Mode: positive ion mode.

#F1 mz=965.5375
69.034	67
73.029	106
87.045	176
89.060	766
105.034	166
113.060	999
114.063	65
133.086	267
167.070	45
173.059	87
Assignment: Fragments with one fitting formula: 89.060 C4H9O2+, 87.045 C4H7O2+, 73.029 C3H5O2+. Retention 879 s.

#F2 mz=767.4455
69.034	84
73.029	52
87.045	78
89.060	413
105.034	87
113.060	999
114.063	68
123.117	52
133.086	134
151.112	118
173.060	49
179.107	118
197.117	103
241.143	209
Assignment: Fragments with one fitting formula: 89.060 C4H9O2+, 87.045 C4H7O2+, 73.029 C3H5O2+. Retention 879 s.

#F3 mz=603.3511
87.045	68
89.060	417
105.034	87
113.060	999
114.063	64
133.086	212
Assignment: Fragments with one fitting formula: 89.060 C4H9O2+, 87.045 C4H7O2+. Formula candidates: C34H51O9+ 0.29. Retention 879 s.

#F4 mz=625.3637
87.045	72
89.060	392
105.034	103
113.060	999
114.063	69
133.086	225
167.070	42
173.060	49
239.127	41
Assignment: Fragments with one fitting formula: 89.060 C4H9O2+, 87.045 C4H7O2+. Retention 880 s.

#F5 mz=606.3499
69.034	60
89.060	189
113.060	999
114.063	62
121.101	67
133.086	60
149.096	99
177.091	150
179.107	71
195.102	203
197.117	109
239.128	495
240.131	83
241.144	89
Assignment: Fragments with one fitting formula: 89.060 C4H9O2+. Formula candidates: C29H52NO12+ 0.25. Retention 880 s.

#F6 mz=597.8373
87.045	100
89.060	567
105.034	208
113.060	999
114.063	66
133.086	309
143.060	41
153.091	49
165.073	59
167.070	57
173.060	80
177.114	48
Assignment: Fragments with one fitting formula: 89.060 C4H9O2+, 87.045 C4H7O2+. Retention 881 s.

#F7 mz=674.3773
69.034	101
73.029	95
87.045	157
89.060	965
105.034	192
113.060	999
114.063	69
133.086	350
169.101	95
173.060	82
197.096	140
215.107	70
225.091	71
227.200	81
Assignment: Ion formula probably C33H56NO13+. This spectrum alone may not be enough to confirm it. Retention 881 s.

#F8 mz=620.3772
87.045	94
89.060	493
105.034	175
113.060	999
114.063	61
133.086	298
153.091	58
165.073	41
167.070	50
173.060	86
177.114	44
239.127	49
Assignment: Fragments with one fitting formula: 89.060 C4H9O2+, 87.045 C4H7O2+. Formula candidates: C34H54NO9+ 0.16. Retention 882 s.

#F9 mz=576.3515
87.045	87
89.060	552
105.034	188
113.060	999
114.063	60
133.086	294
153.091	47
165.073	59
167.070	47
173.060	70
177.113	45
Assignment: Fragments with one fitting formula: 89.060 C4H9O2+, 87.045 C4H7O2+. Formula candidates: C32H50NO8+ 0.32. Retention 882 s.

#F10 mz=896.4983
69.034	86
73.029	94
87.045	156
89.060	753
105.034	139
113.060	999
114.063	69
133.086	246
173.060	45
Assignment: Fragments with one fitting formula: 89.060 C4H9O2+, 87.045 C4H7O2+, 73.029 C3H5O2+. Retention 883 s.

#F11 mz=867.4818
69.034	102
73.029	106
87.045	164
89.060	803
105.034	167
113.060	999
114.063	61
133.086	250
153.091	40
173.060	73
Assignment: Fragments with one fitting formula: 89.060 C4H9O2+, 87.045 C4H7O2+, 73.029 C3H5O2+. Retention 883 s.

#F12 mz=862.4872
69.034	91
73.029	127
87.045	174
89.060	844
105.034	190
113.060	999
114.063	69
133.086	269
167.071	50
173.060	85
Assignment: Fragments with one fitting formula: 89.060 C4H9O2+, 87.045 C4H7O2+, 73.029 C3H5O2+. Retention 883 s.

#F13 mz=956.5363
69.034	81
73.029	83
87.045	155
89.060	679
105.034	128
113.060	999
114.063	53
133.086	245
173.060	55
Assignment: Fragments with one fitting formula: 89.060 C4H9O2+, 87.045 C4H7O2+, 73.029 C3H5O2+. Retention 884 s.

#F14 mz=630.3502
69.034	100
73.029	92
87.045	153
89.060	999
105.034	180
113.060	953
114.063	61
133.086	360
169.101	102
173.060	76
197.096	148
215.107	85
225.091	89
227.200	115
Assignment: Fragments with one fitting formula: 89.060 C4H9O2+, 87.045 C4H7O2+, 73.029 C3H5O2+. Formula candidates: C31H52NO12+ 0.11. Retention 884 s.

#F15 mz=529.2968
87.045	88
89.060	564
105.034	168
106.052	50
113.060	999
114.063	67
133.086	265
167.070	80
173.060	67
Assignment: Fragments with one fitting formula: 89.060 C4H9O2+, 87.045 C4H7O2+. Retention 884 s.

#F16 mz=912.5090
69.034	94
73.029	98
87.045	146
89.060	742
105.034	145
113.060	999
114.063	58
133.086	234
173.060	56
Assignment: Fragments with one fitting formula: 89.060 C4H9O2+, 87.045 C4H7O2+, 73.029 C3H5O2+. Retention 885 s.

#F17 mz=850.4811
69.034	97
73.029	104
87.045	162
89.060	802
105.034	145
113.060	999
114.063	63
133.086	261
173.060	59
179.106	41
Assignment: Fragments with one fitting formula: 89.060 C4H9O2+, 87.045 C4H7O2+, 73.029 C3H5O2+. Retention 885 s.

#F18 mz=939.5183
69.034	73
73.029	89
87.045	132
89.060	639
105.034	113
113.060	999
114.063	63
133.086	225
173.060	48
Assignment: Fragments with one fitting formula: 89.060 C4H9O2+, 87.045 C4H7O2+, 73.029 C3H5O2+. Retention 886 s.

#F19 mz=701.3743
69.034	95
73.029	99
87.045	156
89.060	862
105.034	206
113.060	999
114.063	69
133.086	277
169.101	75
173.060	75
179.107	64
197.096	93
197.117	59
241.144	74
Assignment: Fragments with one fitting formula: 89.060 C4H9O2+, 87.045 C4H7O2+, 73.029 C3H5O2+. Formula candidates: C35H57O14+ 0.16. Retention 887 s.

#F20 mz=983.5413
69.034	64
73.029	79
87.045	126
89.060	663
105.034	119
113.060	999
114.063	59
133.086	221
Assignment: Fragments with one fitting formula: 89.060 C4H9O2+, 87.045 C4H7O2+, 73.029 C3H5O2+. Retention 887 s.

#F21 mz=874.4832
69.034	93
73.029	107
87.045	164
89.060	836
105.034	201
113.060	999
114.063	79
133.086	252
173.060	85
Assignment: Fragments with one fitting formula: 89.060 C4H9O2+, 87.045 C4H7O2+, 73.029 C3H5O2+. Retention 887 s.

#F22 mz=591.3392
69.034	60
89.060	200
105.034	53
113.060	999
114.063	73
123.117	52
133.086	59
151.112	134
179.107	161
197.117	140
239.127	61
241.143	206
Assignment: Fragments with one fitting formula: 89.060 C4H9O2+. Formula candidates: C29H51O12+ 0.28. Retention 888 s.

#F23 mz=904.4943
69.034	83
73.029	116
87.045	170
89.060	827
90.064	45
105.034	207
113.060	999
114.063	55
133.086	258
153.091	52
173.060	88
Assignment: Fragments with one fitting formula: 89.060 C4H9O2+, 87.045 C4H7O2+, 73.029 C3H5O2+. Retention 888 s.

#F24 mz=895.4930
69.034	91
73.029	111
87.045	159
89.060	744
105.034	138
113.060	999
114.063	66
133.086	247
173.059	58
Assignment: Fragments with one fitting formula: 89.060 C4H9O2+, 87.045 C4H7O2+, 73.029 C3H5O2+. Retention 888 s.

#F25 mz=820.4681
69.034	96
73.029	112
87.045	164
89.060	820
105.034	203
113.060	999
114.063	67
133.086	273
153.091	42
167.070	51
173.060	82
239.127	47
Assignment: Fragments with one fitting formula: 89.060 C4H9O2+, 87.045 C4H7O2+, 73.029 C3H5O2+. Retention 888 s.

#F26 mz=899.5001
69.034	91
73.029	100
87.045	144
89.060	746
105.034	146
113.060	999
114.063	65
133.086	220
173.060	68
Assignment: Fragments with one fitting formula: 89.060 C4H9O2+, 87.045 C4H7O2+, 73.029 C3H5O2+. Retention 889 s.

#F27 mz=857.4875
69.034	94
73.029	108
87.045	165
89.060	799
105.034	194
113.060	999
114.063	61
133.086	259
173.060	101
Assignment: Fragments with one fitting formula: 89.060 C4H9O2+, 87.045 C4H7O2+, 73.029 C3H5O2+. Retention 889 s.

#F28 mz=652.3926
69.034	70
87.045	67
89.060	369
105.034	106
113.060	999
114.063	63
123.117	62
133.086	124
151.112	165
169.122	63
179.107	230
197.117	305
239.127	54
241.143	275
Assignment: Fragments with one fitting formula: 89.060 C4H9O2+, 87.045 C4H7O2+. Retention 892 s.

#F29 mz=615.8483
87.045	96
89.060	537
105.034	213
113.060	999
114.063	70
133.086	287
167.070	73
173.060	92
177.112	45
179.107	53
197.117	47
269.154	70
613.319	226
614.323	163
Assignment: Fragments with one fitting formula: 89.060 C4H9O2+, 87.045 C4H7O2+. Retention 893 s.

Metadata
Source: Theonella swinhoei
MS platform: Q Exactive
Strain: yellow chemotype
Dataset: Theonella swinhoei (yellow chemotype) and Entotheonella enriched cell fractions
